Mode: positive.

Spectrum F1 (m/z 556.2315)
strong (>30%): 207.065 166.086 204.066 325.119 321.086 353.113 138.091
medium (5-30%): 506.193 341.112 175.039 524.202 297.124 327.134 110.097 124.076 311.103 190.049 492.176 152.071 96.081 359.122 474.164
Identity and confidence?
Tentative composition C28H34N3O9+. It comes off at 2.7 min.
Peaks:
96.081: C6H10N+
110.097: C7H12N+
124.076: C7H10NO+
138.091: C8H12NO+
152.071: C8H10NO2+
166.086: C9H12NO2+
175.039: C10H7O3+
190.049: C10H8NO3+
204.066: C11H10NO3+
207.065: C11H11O4+
297.124: C17H17N2O3+
311.103: C17H15N2O4+
321.086: C18H13N2O4+
325.119: C18H17N2O4+
327.134: C18H19N2O4+
341.112: C18H17N2O5+
353.113: C19H17N2O5+
492.176: C26H26N3O7+ (C2H8O2 lost)
506.193: C27H28N3O7+ (CH6O2 lost)
524.202: C27H30N3O8+ (CH4O lost)

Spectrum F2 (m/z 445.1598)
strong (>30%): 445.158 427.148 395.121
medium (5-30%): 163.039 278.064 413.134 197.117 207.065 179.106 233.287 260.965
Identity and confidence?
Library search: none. Ranked ion formulas (unconfirmed): C20H26N2NaO8+ (95% of fragment height). Neutral losses: H2O to 427.148, CH4O to 413.134. It comes off at 2.4 min.

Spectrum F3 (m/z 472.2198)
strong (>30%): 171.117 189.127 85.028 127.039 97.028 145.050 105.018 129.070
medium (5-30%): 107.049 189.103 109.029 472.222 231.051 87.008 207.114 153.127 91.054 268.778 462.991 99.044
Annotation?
Tentative composition C22H34NO10+. It comes off at 3.2 min.
Peaks:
85.028: C4H5O2+
87.008: C3H3O3+
91.054: C7H7+
97.028: C5H5O2+
99.044: C5H7O2+
105.018: C3H5O4+
107.049: C7H7O+
109.029: C6H5O2+
127.039: C6H7O3+
129.070: C10H9+
145.050: C6H9O4+
153.127: C10H17O+
171.117: C13H15+
189.127: C13H17O+
231.051: C9H11O7+
472.222: C22H34NO10+ (precursor)

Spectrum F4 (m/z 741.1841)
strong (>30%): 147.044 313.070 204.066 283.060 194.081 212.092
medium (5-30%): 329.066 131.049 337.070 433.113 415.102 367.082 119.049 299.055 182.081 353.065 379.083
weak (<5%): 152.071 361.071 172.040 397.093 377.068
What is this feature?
Likely formula C39H32O15 ([M+H]+, ion C39H33O15+). Class: Flavonoids. It comes off at 2.8 min.
Peaks:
119.049: C8H7O+
131.049: C9H7O+
147.044: C9H7O2+
283.060: C16H11O5+
299.055: C16H11O6+
313.070: C17H13O6+
329.066: C17H13O7+
337.070: C19H13O6+
353.065: C19H13O7+
361.071: C21H13O6+
367.082: C20H15O7+
377.068: C21H13O7+
397.093: C21H17O8+
415.102: C21H19O9+
433.113: C21H21O10+

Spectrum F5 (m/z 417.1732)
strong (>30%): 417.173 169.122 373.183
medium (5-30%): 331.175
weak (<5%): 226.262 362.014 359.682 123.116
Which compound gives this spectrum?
Likely formula C17H30O10 ([M+Na]+, ion C17H30NaO10+). Class: Fatty Acyls. This scan alone may not settle the call. It comes off at 2.5 min.
Peaks:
169.122: C10H17O2+
331.175: C16H27O7+ (CH3NaO3 lost)
373.183: C16H30NaO8+ (CO2 lost)
417.173: C17H30NaO10+ (precursor)

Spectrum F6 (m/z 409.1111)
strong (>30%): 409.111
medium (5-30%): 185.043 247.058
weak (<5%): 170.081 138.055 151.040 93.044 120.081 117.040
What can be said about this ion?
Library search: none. Ranked ion formulas (unconfirmed): C15H17N6O8+ (100% of fragment height). Neutral losses: C6H10O5 to 247.058. Low-mass fragments fit 170.081 C8H12NO3+, 138.055 C7H8NO2+, 120.081 C8H10N+, 93.044 C5H5N2+. It comes off at 1.8 min.

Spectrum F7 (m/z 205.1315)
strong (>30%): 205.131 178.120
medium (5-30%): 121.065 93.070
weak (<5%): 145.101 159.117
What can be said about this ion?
Tentative composition C10H18N2NaO+. It comes off at 2.8 min.
Peaks:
93.070: C7H9+ (C3H9N2NaO lost)
121.065: C8H9O+ (C2H9N2Na lost)
178.120: C9H17NNaO+ (HCN lost)
205.131: C10H18N2NaO+ (precursor)

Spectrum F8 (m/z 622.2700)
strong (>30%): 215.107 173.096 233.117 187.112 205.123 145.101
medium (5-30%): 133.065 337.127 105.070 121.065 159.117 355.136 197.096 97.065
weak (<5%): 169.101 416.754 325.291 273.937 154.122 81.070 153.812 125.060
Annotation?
Tentative composition C27H44NO15+. It comes off at 3.0 min.
Peaks:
97.065: C6H9O+
105.070: C8H9+
121.065: C8H9O+
133.065: C9H9O+
145.101: C11H13+
159.117: C12H15+
169.101: C13H13+
173.096: C12H13O+
187.112: C13H15O+
197.096: C14H13O+
205.123: C13H17O2+
215.107: C14H15O2+
233.117: C14H17O3+
325.291: C24H37+
337.127: C17H21O7+

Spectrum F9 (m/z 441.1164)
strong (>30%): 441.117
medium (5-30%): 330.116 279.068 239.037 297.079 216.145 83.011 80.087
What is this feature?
Tentative composition C21H22NaO9+. This scan alone may not settle the call. It comes off at 1.9 min.

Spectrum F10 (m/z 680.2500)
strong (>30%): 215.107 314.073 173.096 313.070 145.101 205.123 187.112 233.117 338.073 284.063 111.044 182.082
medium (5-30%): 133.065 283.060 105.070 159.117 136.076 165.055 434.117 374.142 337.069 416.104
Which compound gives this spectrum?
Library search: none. Ranked ion formulas (unconfirmed): C39H38NO10+ (97% of fragment height). Low-mass fragments fit 159.117 C12H15+, 145.101 C11H13+, 136.076 C8H10NO+, 111.044 C6H7O2+, 105.070 C8H9+. It comes off at 2.9 min.

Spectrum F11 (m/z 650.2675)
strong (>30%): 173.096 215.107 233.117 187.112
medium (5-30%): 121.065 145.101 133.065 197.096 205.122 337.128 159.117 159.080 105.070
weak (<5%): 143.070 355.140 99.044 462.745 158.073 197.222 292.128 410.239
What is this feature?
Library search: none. Ranked ion formulas (unconfirmed): C28H44NO16+ (93% of fragment height). Low-mass fragments fit 159.117 C12H15+, 145.101 C11H13+, 121.065 C8H9O+, 105.070 C8H9+. It comes off at 3.0 min.

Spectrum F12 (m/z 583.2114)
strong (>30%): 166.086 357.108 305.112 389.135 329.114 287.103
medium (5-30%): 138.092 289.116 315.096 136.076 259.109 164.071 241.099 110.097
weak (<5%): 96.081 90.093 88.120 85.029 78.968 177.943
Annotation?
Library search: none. Formula: undetermined. Low-mass fragments fit 138.092 C8H12NO+, 136.076 C8H10NO+, 110.097 C7H12N+. It comes off at 2.4 min.

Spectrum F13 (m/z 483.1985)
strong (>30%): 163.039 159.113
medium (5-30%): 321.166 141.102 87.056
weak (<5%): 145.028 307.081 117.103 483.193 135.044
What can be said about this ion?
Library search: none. Ranked ion formulas (unconfirmed): C22H31N2O10+ (88% of fragment height). Low-mass fragments fit 159.113 C7H15N2O2+, 87.056 C3H7N2O+. It comes off at 2.1 min.

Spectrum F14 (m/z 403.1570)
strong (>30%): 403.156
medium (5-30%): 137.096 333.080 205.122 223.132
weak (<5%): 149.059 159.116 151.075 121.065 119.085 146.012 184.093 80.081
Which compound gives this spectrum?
[M+Na]+ of C16H28O10; a weak lead is C=C(C)CCOC1OC(COC2OCC(O)C(O)C2O)C(O)C(O)C1O or something close to it. Class: Fatty Acyls. Another ion of the same compound would help confirm this. It comes off at 1.8 min.
Peaks:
119.085: C9H11+
121.065: C8H9O+
137.096: C9H13O+
149.059: C9H9O2+
151.075: C9H11O2+
159.116: C12H15+
205.122: C13H17O2+ (C3H11NaO8 lost)
223.132: C13H19O3+ (C3H9NaO7 lost)
333.080: C11H18NaO10+ (C5H10 lost)
403.156: C16H28NaO10+ (precursor)

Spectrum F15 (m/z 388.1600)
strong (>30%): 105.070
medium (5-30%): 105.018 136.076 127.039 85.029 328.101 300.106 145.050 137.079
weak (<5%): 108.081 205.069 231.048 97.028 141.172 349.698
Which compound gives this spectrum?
Likely formula C17H22O9 ([M+NH4]+, ion C17H26NO9+). This scan alone may not settle the call. It comes off at 2.6 min.
Candidates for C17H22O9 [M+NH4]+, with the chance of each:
CC(OC1OC(COC(=O)CC(=O)O)C(O)C(O)C1O)c1ccccc1 (in silico) 15%
O=C(O)CC(=O)OCC1OC(OCCc2ccccc2)C(O)C(O)C1O (in silico) 3%
not listed 82%
Peaks:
85.029: C4H5O2+
97.028: C5H5O2+
105.018: C3H5O4+
105.070: C8H9+
127.039: C6H7O3+
145.050: C6H9O4+

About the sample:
Sample origin: Cucumis melo (melon)
Mass spectrometer: Q Exactive
Study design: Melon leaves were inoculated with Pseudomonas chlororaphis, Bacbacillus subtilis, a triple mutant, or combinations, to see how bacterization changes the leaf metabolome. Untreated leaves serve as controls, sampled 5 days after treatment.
This injection: treatment: Pseudomonas chlororaphis 1606 alone; time: 5 days; material: leaves
Study: bacterized leaves
